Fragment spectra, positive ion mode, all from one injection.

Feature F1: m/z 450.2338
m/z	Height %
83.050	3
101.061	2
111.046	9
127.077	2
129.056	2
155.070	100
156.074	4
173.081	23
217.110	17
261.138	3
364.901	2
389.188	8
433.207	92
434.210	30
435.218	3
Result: [M+NH4]+ of C20H32O10, probably 1,4,7,14,17,20-hexaoxacyclohexacosane-8,13,21,26-tetrone, O=C1CCCCC(=O)OCCOCCOC(=O)CCCCC(=O)OCCOCCO1. Likely class: Carboxylic acids and derivatives. Retention time: 22 s.
Structure candidates for C20H32O10 [M+NH4]+, most likely first: 1,4,7,14,17,20-hexaoxacyclohexacosane-8,13,21,26-tetrone, O=C1CCCCC(=O)OCCOCCOC(=O)CCCCC(=O)OCCOCCO1, p=74%; not listed, p=26%
Peak formulas, by exact mass: 155.070 = C8H11O3+; 173.081 = C8H13O4+; 217.110 = C13H15NO2+•; 433.207 = C20H33O10+ (NH3 lost)

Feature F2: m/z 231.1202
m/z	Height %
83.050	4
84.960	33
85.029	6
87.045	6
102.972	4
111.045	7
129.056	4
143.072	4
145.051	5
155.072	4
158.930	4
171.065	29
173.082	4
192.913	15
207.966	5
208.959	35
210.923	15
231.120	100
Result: Best ion formula, uncertain: C9H20NaO5+. This scan alone may not settle the call. Much of the strong signal is not assigned to this ion. Retention time: 24 s.

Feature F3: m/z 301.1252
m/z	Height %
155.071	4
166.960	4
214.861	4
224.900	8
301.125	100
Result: Best ion formula, uncertain: C12H22NaO7+. This scan alone may not settle the call. Retention time: 24 s.

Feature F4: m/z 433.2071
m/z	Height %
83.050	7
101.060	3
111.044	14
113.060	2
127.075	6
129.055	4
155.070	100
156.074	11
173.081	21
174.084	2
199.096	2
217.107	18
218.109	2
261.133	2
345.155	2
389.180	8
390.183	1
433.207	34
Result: Tentatively 1,4,7,14,17,20-hexaoxacyclohexacosane-8,13,21,26-tetrone, O=C1CCCCC(=O)OCCOCCOC(=O)CCCCC(=O)OCCOCCO1 (C20H32O10, [M+H]+). Likely class: Carboxylic acids and derivatives. Retention time: 24 s.
Structure candidates for C20H32O10 [M+H]+, most likely first: 1,4,7,14,17,20-hexaoxacyclohexacosane-8,13,21,26-tetrone, O=C1CCCCC(=O)OCCOCCOC(=O)CCCCC(=O)OCCOCCO1, p=67%; not listed, p=33%
Peak formulas, by exact mass: 83.050 = C5H7O+; 111.044 = C6H7O2+; 127.075 = C7H11O2+; 155.070 = C8H11O3+; 173.081 = C8H13O4+; 217.107 = C10H17O5+; 389.180 = C18H29O9+ (C2H4O lost); 433.207 = precursor

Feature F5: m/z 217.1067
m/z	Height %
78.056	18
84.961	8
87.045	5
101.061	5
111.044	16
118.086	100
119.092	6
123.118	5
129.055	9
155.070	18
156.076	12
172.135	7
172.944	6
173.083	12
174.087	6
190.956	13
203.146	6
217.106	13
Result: Composition C10H17O5+; not identified further. This scan alone may not settle the call. Much of the strong signal is not assigned to this ion. Retention time: 25 s.

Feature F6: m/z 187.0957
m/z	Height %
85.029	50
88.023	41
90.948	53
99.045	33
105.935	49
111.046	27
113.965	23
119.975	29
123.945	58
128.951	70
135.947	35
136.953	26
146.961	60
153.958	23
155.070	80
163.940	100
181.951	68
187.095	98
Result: Reads as inorganic or metal-containing ion. Retention time: 26 s.

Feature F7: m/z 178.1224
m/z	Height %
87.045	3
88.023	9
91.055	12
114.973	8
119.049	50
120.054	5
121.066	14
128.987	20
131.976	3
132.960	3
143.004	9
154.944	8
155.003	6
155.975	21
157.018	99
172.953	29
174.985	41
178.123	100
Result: Best ion formula, uncertain: C11H16NO+. This scan alone may not settle the call. Much of the strong signal is not assigned to this ion. Retention time: 26 s.

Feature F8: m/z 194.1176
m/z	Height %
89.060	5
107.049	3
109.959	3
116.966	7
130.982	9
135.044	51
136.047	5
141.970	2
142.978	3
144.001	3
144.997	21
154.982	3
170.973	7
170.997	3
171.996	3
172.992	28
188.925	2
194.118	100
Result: Best ion formula, uncertain: C11H16NO2+. Retention time: 27 s.

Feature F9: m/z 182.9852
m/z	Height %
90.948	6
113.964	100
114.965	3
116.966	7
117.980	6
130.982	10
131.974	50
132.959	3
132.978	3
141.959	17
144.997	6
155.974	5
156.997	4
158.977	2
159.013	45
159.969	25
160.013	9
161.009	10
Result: Reads as inorganic or metal-containing ion. Retention time: 27 s.

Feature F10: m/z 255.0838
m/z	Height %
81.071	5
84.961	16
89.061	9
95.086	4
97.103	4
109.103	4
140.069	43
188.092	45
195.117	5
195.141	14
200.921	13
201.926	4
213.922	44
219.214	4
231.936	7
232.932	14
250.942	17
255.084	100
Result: Best ion formula, uncertain: C10H16NaO6+. This ion alone may not settle the call. Much of the strong signal is not assigned to this ion. Retention time: 27 s.

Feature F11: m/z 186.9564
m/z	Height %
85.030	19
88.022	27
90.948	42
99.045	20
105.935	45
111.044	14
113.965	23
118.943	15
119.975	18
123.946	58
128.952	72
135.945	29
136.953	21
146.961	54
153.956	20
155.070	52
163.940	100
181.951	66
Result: Reads as inorganic or metal-containing ion. Retention time: 28 s.

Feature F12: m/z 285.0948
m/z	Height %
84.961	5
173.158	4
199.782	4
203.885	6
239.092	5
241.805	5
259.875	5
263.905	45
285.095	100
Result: Best ion formula, uncertain: C11H18NaO7+. This ion alone may not settle the call. Retention time: 29 s.

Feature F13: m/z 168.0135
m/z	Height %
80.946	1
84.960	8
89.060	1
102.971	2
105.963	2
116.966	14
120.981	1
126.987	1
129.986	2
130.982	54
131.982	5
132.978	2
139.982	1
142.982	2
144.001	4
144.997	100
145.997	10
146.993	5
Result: Reads as inorganic or metal-containing ion. This scan alone may not settle the call. Retention time: 29 s.

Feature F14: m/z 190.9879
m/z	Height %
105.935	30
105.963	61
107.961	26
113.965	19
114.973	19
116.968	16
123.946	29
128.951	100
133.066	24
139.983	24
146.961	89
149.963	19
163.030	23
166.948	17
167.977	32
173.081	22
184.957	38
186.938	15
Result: Reads as inorganic or metal-containing ion. Retention time: 29 s.

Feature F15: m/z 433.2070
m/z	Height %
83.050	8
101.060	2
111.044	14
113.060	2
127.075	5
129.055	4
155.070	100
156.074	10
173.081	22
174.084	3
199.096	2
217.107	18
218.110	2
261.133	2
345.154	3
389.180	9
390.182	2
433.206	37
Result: Tentatively 1,4,7,14,17,20-hexaoxacyclohexacosane-8,13,21,26-tetrone, O=C1CCCCC(=O)OCCOCCOC(=O)CCCCC(=O)OCCOCCO1 (C20H32O10, [M+H]+). Likely class: Carboxylic acids and derivatives. Retention time: 30 s.
Structure candidates for C20H32O10 [M+H]+, most likely first: 1,4,7,14,17,20-hexaoxacyclohexacosane-8,13,21,26-tetrone, O=C1CCCCC(=O)OCCOCCOC(=O)CCCCC(=O)OCCOCCO1, p=67%; not listed, p=33%
Peak formulas, by exact mass: 83.050 = C5H7O+; 111.044 = C6H7O2+; 127.075 = C7H11O2+; 129.055 = C6H9O3+; 155.070 = C8H11O3+; 173.081 = C8H13O4+; 217.107 = C10H17O5+; 389.180 = C18H29O9+ (C2H4O lost); 433.206 = precursor

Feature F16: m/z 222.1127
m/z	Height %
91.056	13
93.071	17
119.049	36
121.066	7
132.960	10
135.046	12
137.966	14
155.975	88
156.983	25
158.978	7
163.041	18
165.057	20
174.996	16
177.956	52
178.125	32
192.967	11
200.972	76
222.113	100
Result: Composition C12H16NO3+; not identified further. Much of the strong signal is not assigned to this ion. Retention time: 31 s.

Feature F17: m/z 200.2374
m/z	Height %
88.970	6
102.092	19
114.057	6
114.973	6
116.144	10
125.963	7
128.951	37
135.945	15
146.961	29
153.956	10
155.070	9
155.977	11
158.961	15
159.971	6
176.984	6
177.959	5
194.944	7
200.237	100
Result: Reads as inorganic or metal-containing ion. Retention time: 31 s.

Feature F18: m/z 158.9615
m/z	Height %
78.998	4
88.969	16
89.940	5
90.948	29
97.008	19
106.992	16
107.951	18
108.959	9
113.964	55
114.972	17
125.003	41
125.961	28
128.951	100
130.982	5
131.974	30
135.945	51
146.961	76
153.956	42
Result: Reads as inorganic or metal-containing ion. Retention time: 32 s.

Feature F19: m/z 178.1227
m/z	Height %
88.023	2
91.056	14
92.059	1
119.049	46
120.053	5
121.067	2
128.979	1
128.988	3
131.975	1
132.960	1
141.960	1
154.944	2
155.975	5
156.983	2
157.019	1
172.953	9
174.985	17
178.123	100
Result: Composition C11H16NO+; not identified further. This scan alone may not settle the call. Retention time: 32 s.
Peak formulas, by exact mass: 91.056 = C7H7+ (C4H9NO lost); 119.049 = C8H7O+ (C3H9N lost); 178.123 = precursor

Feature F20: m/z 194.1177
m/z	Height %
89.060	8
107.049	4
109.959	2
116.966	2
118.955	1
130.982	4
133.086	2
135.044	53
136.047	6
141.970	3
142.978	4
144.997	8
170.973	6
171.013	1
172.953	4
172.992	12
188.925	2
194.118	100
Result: Best ion formula, uncertain: C11H16NO2+. Retention time: 32 s.
Peak formulas, by exact mass: 107.049 = C7H7O+ (C4H9NO lost); 135.044 = C8H7O2+ (C3H9N lost); 194.118 = precursor

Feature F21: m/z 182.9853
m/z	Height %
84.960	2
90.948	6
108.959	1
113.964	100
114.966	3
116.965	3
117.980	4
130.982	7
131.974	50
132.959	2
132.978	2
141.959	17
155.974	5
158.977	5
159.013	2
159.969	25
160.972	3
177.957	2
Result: Reads as inorganic or metal-containing ion. Retention time: 32 s.

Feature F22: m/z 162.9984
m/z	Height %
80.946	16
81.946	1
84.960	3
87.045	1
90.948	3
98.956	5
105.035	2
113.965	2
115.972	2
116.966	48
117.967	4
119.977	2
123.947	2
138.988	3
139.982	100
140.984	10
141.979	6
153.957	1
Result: Reads as inorganic or metal-containing ion. Retention time: 33 s.

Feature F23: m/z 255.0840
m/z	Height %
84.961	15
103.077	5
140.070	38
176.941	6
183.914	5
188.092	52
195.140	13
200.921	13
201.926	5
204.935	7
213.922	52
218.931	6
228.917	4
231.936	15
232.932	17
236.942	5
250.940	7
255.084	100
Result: Best ion formula, uncertain: C10H16NaO6+. This ion alone may not settle the call. Much of the strong signal is not assigned to this ion. Retention time: 33 s.

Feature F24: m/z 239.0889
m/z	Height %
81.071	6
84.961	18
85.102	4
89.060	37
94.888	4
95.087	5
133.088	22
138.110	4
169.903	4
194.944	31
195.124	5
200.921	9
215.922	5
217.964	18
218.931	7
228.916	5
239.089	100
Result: Composition C10H16NaO5+; not identified further. This ion alone may not settle the call. Retention time: 33 s.

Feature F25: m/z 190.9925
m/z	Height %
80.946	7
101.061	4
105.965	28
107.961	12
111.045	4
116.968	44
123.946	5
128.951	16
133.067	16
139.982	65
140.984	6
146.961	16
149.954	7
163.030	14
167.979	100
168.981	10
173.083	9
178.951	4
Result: Reads as inorganic or metal-containing ion. Retention time: 33 s.

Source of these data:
Source: Homo sapiens
Acquired on: Q Exactive
Study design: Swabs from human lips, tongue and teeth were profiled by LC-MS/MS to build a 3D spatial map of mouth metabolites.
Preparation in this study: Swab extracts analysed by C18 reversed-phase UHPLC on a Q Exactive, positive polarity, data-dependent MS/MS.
Material: mouth swab
Method: C18 RP-UHPLC, Q Exactive, positive mode
Data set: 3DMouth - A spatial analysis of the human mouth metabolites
Keywords: Human, Swab, Mouth, Teeth
MassIVE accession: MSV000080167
